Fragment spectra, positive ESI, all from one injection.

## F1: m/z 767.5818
strong (>30%): 357.2791 [C24H37O2+]
medium (5-30%): 339.2686 [C24H35O+] 358.2827 215.1796 [C16H23+] 135.1169 [C10H15+] 149.1330 [C11H17+] 321.2569 [C24H33+] 81.0701 [C6H9+] 161.1327 [C12H17+] 247.1695 [C16H23O2+] 175.1486 [C13H19+] 121.1011 [C9H13+] 195.1385 [C12H19O2+] 95.0856 [C7H11+]
ID: [M+H]+ of C48H78O7; a weak lead is CC(CCC(=O)OC1CCC2(C)C(CCC3C2CC(O)C2(C)C(C(C)CCC(=O)O)CCC32)C1)C1CCC2C3CCC4CC(O)CCC4(C)C3CC(O)C12C or something close to it. Likely class: Steroids and steroid derivatives. Retention time: 5.8 min.

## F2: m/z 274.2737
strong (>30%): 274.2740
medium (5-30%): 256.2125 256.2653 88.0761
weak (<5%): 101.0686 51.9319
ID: The ion is C16H36NO2+. Retention time: 5.7 min.

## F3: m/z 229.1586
strong (>30%): 229.1598 [C16H21O+ (precursor)] 211.1494 95.0858 [C7H11+] 133.1014 [C10H13+ (loss of C6H8O)]
medium (5-30%): 173.1337 147.1173 [C11H15+ (loss of C5H6O)] 147.0809 [C10H11O+ (loss of C6H10)] 169.1017 [C13H13+ (loss of C3H8O)] 121.1018 [C9H13+] 119.0860 [C9H11+] 145.1011 [C11H13+ (loss of C5H8O)] 91.9139 81.0703 [C6H9+]
ID: The ion is C16H21O+. Retention time: 6.0 min.
Structure candidates for C16H20O [M+H]+, most likely first: 5% C=C1OC2C(CCC(=C)C3CCC(=C)C32)C1=C; 5% C=C1C2CC2C2(C)Cc3occ(C)c3CC12C; 90% other

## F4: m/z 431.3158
strong (>30%): 431.3156 [C27H43O4+ (precursor)] 413.3029 95.0856 [C7H11+]
medium (5-30%): 109.1013 [C8H13+] 81.0701 [C6H9+] 175.1121 [C12H15O+] 90.9769 395.2946 [C27H39O2+ (loss of 2 H2O)] 159.1171 [C12H15+] 107.0857 [C8H11+] 121.1013 [C9H13+] 158.9648 147.1175 [C11H15+] 149.1326 [C11H17+]
ID: The ion is C27H43O4+. Likely class: Steroids and steroid derivatives. Retention time: 5.9 min.

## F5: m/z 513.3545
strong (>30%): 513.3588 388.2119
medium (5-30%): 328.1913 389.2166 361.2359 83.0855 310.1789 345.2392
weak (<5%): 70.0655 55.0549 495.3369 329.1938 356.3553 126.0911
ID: Low-mass fragments fit 126.0911 C7H12NO+, 83.0855 C6H11+, 70.0655 C4H8N+, 55.0549 C4H7+. Retention time: 5.9 min.

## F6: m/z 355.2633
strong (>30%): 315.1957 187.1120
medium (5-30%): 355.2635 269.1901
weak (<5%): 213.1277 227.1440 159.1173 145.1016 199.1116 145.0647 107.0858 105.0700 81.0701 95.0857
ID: The ion is C24H35O2+. A better scan would help confirm this. Retention time: 6.0 min.

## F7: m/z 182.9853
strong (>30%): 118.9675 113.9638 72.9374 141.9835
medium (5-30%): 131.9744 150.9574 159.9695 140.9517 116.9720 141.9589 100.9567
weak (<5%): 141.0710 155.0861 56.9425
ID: Reads as inorganic or metal-containing ion. Retention time: 5.6 min.

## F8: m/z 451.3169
strong (>30%): 61.0401
medium (5-30%): 355.2632 [C24H35O2+ (loss of CH8N2O3)] 337.2528 [C24H33O+] 159.1161 [C12H15+] 231.7431 431.4389 95.0856 [C7H11+] 91.9120 182.8314 225.0912 [C15H13O2+] 133.1014 [C10H13+] 112.0383
weak (<5%): 60.0294
ID: C25H43N2O5+; most likely C25H42N2O5 as [M+H]+. No structure assigned. A better scan would help confirm this. Retention time: 5.8 min.
Structure candidates for C25H42N2O5 [M+H]+, most likely first: 12% CC(CCC(=O)O)C1CCC2C3C(O)CC4CC(NC(N)=O)CCC4(C)C3CC(O)C12C (in silico); 88% other

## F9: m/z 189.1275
strong (>30%): 189.1277 [C13H17O+ (precursor)]
medium (5-30%): 174.1040 [C12H14O+•] 149.0241 147.1177 [C11H15+ (loss of C2H2O)]
weak (<5%): 133.1020 [C10H13+ (loss of C3H4O)] 95.0857 [C7H11+ (loss of C6H6O)] 119.0860 [C9H11+ (loss of C4H6O)] 161.1329 [C12H17+ (loss of CO)] 105.0702 [C8H9+ (loss of C5H8O)] 171.1181 75.9181 68.0319 65.0631
ID: Ion formula probably C13H17O+. Possibly formed in the source. Retention time: 5.5 min.

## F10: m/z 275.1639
strong (>30%): 275.1643 [C17H23O3+ (precursor)] 229.1590 [C16H21O+ (loss of CH2O2)]
medium (5-30%): 229.1949 211.1489 [C16H19+ (loss of CH2O2 + H2O)] 261.1483 [C16H21O3+ (loss of CH2)] 133.1009 [C10H13+] 257.1536 [C17H21O2+ (loss of H2O)] 171.1169 [C13H15+] 159.1168 [C12H15+] 147.0805 [C10H11O+] 149.0597 [C9H9O2+] 95.0856 [C7H11+] 105.0700 [C8H9+] 187.1490 [C14H19+ (loss of C3H4O3)]
ID: C17H23O3+; most likely C17H22O3 as [M+H]+. No structure assigned. Retention time: 5.8 min.
Structure candidates for C17H22O3 [M+H]+, most likely first: 9% CC12CCCC3(OC1=O)C2CC=C1CC(=O)CCC13C; 7% CC1(C(=O)O)CCCC2(C)C3=CC(=O)CCC3=CCC12; 6% CC12CCC(=O)C=C1CCC1C2=CCCC1(C)C(=O)O; 5% CC1C(=O)CCC2(C)C1=CCC1(C(=O)O)CCCC=C21; 73% other

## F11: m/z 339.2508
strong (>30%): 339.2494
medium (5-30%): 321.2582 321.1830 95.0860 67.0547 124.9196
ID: Ion formula probably C18H36NaO4+. Retention time: 5.9 min.

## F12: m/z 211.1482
strong (>30%): 155.0857 [C12H11+ (loss of C4H8)]
medium (5-30%): 211.1487 [C16H19+ (precursor)] 99.0442 169.1008 [C13H13+ (loss of C3H6)] 128.9511
weak (<5%): 111.0803 88.9527 101.0963 146.9616 156.0895 83.0856 155.1064 151.1126 97.1017
ID: The ion is C16H19+. A better scan would help confirm this. Retention time: 5.9 min.

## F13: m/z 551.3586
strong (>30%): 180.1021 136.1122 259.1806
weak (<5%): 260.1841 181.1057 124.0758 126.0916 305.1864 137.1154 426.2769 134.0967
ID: Low-mass fragments fit 136.1122 C9H14N+. Ranked ion formulas (unconfirmed): C32H47N4O4+, score 0.18. Retention time: 5.8 min.

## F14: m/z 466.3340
strong (>30%): 75.0266 [C3H7S+] 430.3154 [C27H44NOS+ (loss of 2 H2O)] 92.0529 [C3H10NS+]
medium (5-30%): 431.3173 215.1798 [C16H23+] 262.9233 339.2709 [C21H39OS+] 161.1325 [C12H17+] 107.0855 [C8H11+] 95.0855 [C7H11+] 448.3248 [C27H46NO2S+ (loss of H2O)] 109.1012 [C8H13+] 121.1015 [C9H13+] 119.0855 [C9H11+]
ID: [M+H]+ of C27H47NO3S; a weak lead is CSCCNC(=O)CCC(C)C1CCC2C3CCC4CC(O)CCC4(C)C3CC(O)C12C or something close to it. Likely class: Steroids and steroid derivatives. Retention time: 6.0 min.
Structure candidates for C27H47NO3S [M+H]+, most likely first: 29% CSCCNC(=O)CCC(C)C1CCC2C3CCC4CC(O)CCC4(C)C3CC(O)C12C; 19% CSCCNC(=O)CCC(C)C1CCC2C3C(O)CC4CC(O)CCC4(C)C3CCC12C; 52% other

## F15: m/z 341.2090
strong (>30%): 341.2093 [C20H30NaO3+ (precursor)]
medium (5-30%): 323.1979 [C20H28NaO2+ (loss of H2O)]
weak (<5%): 81.0703 [C6H9+] 57.4587
ID: Ion formula probably C20H30NaO3+. A better scan would help confirm this. Retention time: 5.7 min.
Structure candidates for C20H30O3 [M+Na]+, most likely first: 12% (Ent-7alpha)-7-Hydroxy-8(14),15-pimaradien-19-oic acid, C=CC1(C)C=C2C(O)CC3C(C)(C(=O)O)CCCC3(C)C2CC1; 88% other

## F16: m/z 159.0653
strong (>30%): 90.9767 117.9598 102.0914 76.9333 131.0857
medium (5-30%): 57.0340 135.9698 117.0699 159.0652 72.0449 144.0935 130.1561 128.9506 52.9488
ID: Reads as inorganic or metal-containing ion. A better scan would help confirm this. Retention time: 5.6 min.

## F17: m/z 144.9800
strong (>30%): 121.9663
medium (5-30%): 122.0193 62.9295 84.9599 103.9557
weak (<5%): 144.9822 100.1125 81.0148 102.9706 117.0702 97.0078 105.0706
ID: Reads as inorganic or metal-containing ion. Retention time: 5.6 min.

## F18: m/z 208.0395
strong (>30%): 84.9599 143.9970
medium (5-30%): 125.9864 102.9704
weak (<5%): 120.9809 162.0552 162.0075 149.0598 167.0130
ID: Likely calcium adduct ion: CaC7H10N3O2+. Retention time: 5.6 min.

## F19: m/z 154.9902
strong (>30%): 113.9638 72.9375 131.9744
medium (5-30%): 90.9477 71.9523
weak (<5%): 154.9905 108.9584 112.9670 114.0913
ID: Reads as inorganic or metal-containing ion. Retention time: 6.0 min.

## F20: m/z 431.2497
strong (>30%): 431.2482 [C28H32FN2O+ (precursor)] 413.2371
medium (5-30%): 109.1015 [C8H13+] 95.0855 [C7H11+] 121.1012 [C9H13+] 161.0968 [C11H13O+] 147.1169 [C11H15+] 81.0700 [C6H9+] 107.0856 [C8H11+] 91.0578 413.2983 159.1166 [C12H15+] 97.1017 [C7H13+] 414.2389
ID: Ion formula probably C28H32FN2O+. Retention time: 5.8 min.

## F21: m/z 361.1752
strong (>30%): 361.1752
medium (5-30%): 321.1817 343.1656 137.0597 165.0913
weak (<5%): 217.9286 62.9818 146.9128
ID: Neutral losses: H2O to 343.1656. Ranked ion formulas (unconfirmed): C19H25N2O5+, score 0.90; C15H31NaO6P+, score 0.10. Top candidate: [M+H]+ of C19H24N2O5. Assuming C19H25N2O5+: peaks explained: 343.1656 C19H23N2O4+, 165.0913 C10H13O2+, 137.0597 C8H9O2+. Retention time: 5.9 min.

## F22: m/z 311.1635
strong (>30%): 311.1649 [C20H23O3+ (precursor)]
medium (5-30%): 174.1044 [C12H14O+•] 173.0963 [C12H13O+] 283.1692 [C19H23O2+ (loss of CO)] 296.1406 [C19H20O3+•] 253.1227 [C17H17O2+ (loss of C3H6O)] 95.0857 [C7H11+]
weak (<5%): 67.0549 [C5H7+] 106.9692 268.1455 [C18H20O2+•] 154.9995 192.8524
ID: Ion formula probably C20H23O3+. Retention time: 5.7 min.

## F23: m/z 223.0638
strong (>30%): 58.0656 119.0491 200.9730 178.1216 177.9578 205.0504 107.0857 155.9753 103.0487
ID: Reads as inorganic or metal-containing ion. A better scan would help confirm this. Retention time: 5.9 min.

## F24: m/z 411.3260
strong (>30%): 411.3264 [C28H43O2+ (precursor)]
medium (5-30%): 69.0703 [C5H9+] 111.1168 [C8H15+] 151.0764 [C9H11O2+] 81.0703 [C6H9+]
weak (<5%): 95.0856 [C7H11+] 99.0805 [C6H11O+] 109.1012 [C8H13+] 173.1328 [C13H17+] 121.1011 [C9H13+] 159.1172 [C12H15+] 145.1013 [C11H13+] 71.0859 [C5H11+] 188.9722
ID: Ion formula probably C28H43O2+. Retention time: 5.9 min.

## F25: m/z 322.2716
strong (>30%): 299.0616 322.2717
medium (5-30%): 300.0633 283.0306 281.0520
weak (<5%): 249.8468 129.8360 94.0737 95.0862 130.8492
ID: Reads as siloxane background ion. Retention time: 5.9 min.

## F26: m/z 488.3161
strong (>30%): 488.3165 [C27H47NNaO3S+ (precursor)]
weak (<5%): 212.1645 [C12H22NO2+] 111.9616 [C4O2S+•] 79.0185 [C5H3O+] 76.9911
ID: [M+Na]+ of C27H47NO3S; a weak lead is CSCCNC(=O)CCC(C)C1CCC2C3CCC4CC(O)CCC4(C)C3CC(O)C12C or something close to it. Likely class: Steroids and steroid derivatives. This ion alone may not settle the call. Retention time: 6.0 min.

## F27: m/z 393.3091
strong (>30%): 393.3094 [C21H42N2NaO3+ (precursor)] 126.0525 [C4H9NNaO2+] 335.3042 [C19H40N2NaO+ (loss of C2H2O2)] 290.2458 [C17H33NNaO+]
medium (5-30%): 268.2642 [C17H34NO+] 91.9104 192.1392 [C12H18NO+] 179.0336 291.2475 210.1831 [C11H25NNaO+] 258.2049 147.1174 [C11H15+] 151.8812 105.9002
ID: [M+Na]+ of C21H42N2O3; probably Myristamidopropyl betaine, CCCCCCCCCCCCCC(=O)NCCC[N+](C)(C)CC(=O)[O-] or a near isomer. Likely class: Carboxylic acids and derivatives. Retention time: 5.5 min.
Structure candidates for C21H42N2O3 [M+Na]+, most likely first: 72% Myristamidopropyl betaine, CCCCCCCCCCCCCC(=O)NCCC[N+](C)(C)CC(=O)[O-]; 28% other

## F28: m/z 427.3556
strong (>30%): 149.0964 [C10H13O+]
medium (5-30%): 189.1280 [C13H17O+] 95.0857 [C7H11+] 109.1015 [C8H13+] 81.0702 [C6H9+] 175.1123 [C12H15O+] 150.0997 107.0855 [C8H11+] 121.1013 [C9H13+]
weak (<5%): 203.1434 [C14H19O+] 123.1173 147.1172 135.1171 69.0702
ID: C29H47O2+; most likely C29H46O2 as [M+H]+. No structure assigned. Likely class: Prenol lipids. Retention time: 5.5 min.
Structure candidates for C29H46O2 [M+H]+, most likely first: 14% CC(C)=CCCC(C)=CCCC(C)CCCC1(C)CCc2c(C)c(O)c(C)c(C)c2O1; 9% CC(=CCCC1(C)CCc2c(C)cc(C)c(C)c2O1)CCC=C(C)CCCC(C)CO (in silico); 77% other

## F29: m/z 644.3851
strong (>30%): 285.2426 [C17H33O3+]
medium (5-30%): 211.2058 [C14H27O+] 303.2536 [C17H35O4+] 95.0856 [C7H11+] 85.0286 [C4H5O2+] 97.1013 [C7H13+] 235.2358 72.9299 57.0704 [C4H9+] 83.0856 [C6H11+]
ID: Ion formula probably C29H58NO14+. Retention time: 5.6 min.

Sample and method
Organism: Rattus norvegicus
Acquired on: Q Exactive
Preparation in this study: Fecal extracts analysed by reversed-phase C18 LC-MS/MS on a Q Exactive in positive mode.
Setting: chronic disruption of rhythms
Material: feces
Treatment: prebiotic diet
Dataset: ONR Primary - Rat - fecal
Accession: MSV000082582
